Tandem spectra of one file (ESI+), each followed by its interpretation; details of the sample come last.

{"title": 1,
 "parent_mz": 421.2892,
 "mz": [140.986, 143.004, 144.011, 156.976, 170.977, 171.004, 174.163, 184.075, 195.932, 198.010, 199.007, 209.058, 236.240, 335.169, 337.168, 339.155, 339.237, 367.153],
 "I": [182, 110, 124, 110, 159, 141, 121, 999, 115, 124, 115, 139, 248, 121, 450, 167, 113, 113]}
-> Unknown. RT 11.1 min.

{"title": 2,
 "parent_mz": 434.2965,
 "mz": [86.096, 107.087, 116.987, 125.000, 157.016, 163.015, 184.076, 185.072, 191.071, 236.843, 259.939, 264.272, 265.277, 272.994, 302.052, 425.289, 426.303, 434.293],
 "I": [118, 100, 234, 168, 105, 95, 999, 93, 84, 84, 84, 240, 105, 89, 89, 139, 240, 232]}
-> No confident match or formula. RT 12.2 min.

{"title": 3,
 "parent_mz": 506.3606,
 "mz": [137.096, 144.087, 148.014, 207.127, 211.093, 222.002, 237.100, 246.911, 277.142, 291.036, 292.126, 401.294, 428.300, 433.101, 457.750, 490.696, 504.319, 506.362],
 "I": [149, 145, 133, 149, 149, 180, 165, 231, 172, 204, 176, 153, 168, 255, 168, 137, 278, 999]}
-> Best ion formula, uncertain: C26H53NO6P+. RT 11.6 min.

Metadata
Organism or sample type: Homo sapiens
MS platform: maXis 4G
Preparation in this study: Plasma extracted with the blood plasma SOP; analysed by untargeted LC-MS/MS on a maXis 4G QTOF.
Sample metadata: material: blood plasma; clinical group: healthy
Data set: Nobel twin study blood plasma
Repository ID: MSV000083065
